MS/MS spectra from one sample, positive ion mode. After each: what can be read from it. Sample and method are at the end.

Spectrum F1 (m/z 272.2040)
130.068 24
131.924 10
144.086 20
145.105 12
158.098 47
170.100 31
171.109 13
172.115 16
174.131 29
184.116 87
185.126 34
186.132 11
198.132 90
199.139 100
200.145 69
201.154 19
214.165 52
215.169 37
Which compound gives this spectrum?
Small ions: 158.098 C11H12N+. Retention 4.2 min.

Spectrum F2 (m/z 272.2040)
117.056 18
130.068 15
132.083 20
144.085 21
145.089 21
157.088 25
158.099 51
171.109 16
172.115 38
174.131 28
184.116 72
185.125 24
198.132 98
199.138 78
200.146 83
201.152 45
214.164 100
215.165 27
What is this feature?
No annotation. Retention 4.2 min.

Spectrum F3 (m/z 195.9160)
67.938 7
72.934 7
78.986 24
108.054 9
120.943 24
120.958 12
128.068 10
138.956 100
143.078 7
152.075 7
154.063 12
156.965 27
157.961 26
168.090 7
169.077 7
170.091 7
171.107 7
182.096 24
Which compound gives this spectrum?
Reads as inorganic or metal-containing ion. This scan alone may not settle the call. Retention 4.2 min.

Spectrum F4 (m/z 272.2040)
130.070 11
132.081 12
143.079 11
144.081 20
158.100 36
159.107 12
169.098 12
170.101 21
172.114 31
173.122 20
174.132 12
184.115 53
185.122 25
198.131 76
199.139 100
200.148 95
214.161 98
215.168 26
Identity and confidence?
Small ions: 172.114 C12H14N+. Retention 4.3 min.

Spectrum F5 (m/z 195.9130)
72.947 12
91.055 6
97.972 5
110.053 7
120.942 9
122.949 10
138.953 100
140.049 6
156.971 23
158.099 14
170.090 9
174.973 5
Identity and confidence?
Reads as inorganic or metal-containing ion. Retention 4.3 min.

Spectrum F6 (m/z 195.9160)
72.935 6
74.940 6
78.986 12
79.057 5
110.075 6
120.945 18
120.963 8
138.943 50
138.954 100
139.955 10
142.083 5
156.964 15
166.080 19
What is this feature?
Reads as inorganic or metal-containing ion. Retention 4.3 min.

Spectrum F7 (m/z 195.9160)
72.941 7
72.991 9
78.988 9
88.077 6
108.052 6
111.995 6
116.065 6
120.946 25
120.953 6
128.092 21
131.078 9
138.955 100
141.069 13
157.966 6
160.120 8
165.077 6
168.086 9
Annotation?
Reads as inorganic or metal-containing ion. This scan alone may not settle the call. Retention 4.4 min.

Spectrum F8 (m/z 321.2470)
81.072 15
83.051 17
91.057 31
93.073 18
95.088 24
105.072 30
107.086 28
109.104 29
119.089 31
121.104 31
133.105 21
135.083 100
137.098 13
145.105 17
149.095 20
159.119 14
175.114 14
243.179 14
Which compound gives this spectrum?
Small ions: 107.086 C8H11+. Retention 4.5 min.

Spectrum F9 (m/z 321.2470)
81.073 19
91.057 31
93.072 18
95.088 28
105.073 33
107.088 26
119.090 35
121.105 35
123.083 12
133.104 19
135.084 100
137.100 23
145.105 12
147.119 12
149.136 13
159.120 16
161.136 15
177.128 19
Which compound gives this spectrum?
No annotation. Retention 4.5 min.

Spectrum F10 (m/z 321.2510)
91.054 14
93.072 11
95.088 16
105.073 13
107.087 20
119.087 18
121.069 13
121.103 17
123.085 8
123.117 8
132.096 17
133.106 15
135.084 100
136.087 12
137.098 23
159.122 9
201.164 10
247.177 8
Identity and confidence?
Small ions: 119.087 C9H11+, 107.087 C8H11+. Retention 4.6 min.

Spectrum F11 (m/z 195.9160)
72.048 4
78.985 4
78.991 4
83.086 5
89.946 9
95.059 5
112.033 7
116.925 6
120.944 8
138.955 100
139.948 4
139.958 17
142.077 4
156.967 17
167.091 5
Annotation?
Reads as inorganic or metal-containing ion. Retention 4.6 min.

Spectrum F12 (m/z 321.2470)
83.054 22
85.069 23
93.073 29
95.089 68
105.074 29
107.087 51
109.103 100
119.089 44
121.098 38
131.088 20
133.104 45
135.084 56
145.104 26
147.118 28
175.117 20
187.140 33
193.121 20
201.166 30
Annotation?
Small ions: 121.098 C4H13N2O2+, 107.087 C8H11+. Retention 4.6 min.

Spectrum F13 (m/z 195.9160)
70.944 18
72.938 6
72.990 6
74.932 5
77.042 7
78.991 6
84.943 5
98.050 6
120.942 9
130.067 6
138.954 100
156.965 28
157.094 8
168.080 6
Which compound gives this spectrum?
Reads as inorganic or metal-containing ion. Retention 4.7 min.

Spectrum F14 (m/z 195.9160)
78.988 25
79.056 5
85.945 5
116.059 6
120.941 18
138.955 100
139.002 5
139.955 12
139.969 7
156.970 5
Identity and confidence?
Reads as inorganic or metal-containing ion. Retention 4.7 min.

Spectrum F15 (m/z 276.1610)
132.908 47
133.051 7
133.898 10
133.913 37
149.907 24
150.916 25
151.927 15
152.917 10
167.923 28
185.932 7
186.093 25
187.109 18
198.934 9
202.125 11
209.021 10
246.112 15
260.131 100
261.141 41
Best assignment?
Peaks explained: 260.131 C15H18NO3+, 202.125 C13H16NO+, 186.093 C12H12NO+. Tentative composition C16H22NO3+. Some main peaks are unassigned, so the spectrum may be mixed. Retention 4.9 min.

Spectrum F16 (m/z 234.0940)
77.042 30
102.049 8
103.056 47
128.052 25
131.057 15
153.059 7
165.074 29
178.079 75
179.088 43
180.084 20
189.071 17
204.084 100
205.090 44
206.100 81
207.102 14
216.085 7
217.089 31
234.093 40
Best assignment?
Tentative composition C16H12NO+. The call may need more than this one scan. Retention 4.9 min.

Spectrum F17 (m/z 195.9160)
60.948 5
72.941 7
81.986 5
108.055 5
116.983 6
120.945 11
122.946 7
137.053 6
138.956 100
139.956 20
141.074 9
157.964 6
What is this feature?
Reads as inorganic or metal-containing ion. Retention 5.0 min.

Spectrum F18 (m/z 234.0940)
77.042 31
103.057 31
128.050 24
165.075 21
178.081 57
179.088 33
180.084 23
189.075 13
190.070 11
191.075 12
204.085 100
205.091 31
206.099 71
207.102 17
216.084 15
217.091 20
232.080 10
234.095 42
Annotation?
Precursor loses H2O to 216.084, CO to 206.099. Tentative composition C16H12NO+. The call may need more than this one scan. Retention 5.0 min.

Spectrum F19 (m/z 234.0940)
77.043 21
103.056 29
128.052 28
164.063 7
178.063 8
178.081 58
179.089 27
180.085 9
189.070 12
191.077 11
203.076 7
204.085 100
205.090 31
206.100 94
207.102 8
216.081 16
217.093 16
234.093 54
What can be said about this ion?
Tentative composition C16H12NO+. The call may need more than this one scan. Retention 5.0 min.

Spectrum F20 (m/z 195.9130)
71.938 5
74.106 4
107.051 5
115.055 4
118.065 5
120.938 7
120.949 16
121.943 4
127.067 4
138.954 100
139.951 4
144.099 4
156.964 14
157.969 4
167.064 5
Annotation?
Reads as inorganic or metal-containing ion. Retention 5.1 min.

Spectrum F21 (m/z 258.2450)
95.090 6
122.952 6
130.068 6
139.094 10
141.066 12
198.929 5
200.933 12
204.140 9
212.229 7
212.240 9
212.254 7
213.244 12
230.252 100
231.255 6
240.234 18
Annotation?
Precursor loses H2O to 240.234. Tentative composition C15H32NO2+. This scan alone may not settle the call. Retention 5.3 min.

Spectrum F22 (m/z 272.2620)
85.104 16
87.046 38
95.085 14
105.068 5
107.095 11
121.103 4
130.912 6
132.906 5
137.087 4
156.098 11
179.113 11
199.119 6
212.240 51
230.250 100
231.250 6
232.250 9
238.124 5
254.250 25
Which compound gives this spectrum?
Precursor loses H2O to 254.250, C2H4O2 to 212.240. Tentative composition C16H34NO2+. This scan alone may not settle the call. Retention 5.6 min.

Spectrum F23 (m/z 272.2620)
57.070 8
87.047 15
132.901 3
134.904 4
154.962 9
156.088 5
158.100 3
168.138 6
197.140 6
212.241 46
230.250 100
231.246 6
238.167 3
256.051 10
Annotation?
Precursor loses C2H2O to 230.250, C2H4O2 to 212.241. Tentative composition C16H34NO2+. This scan alone may not settle the call. Retention 5.6 min.

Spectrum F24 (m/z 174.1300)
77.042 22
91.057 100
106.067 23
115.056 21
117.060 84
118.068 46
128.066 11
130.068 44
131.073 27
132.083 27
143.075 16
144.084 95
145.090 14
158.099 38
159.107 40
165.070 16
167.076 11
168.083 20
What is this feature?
Precursor loses C3H6 to 132.083, C4H8 to 118.068, C3H9N to 115.056, C5H8 to 106.067. Tentative composition C12H16N+. This scan alone may not settle the call. Some main peaks are unassigned, so the spectrum may be mixed. Retention 5.7 min.

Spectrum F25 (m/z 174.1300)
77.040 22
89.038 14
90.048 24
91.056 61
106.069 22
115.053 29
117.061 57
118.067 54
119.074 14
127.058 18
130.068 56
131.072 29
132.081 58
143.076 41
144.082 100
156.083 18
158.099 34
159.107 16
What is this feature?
Precursor loses C3H6 to 132.081, C4H8 to 118.067. Tentative composition C12H16N+. This scan alone may not settle the call. Some main peaks are unassigned, so the spectrum may be mixed. Retention 5.7 min.

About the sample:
Instrument: Xevo G2 Q-Tof
Preparation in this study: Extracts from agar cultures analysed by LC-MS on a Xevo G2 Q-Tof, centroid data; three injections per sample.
Sample metadata: medium: LB; run type: medium control
Study: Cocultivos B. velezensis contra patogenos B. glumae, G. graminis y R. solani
Keywords: coculture
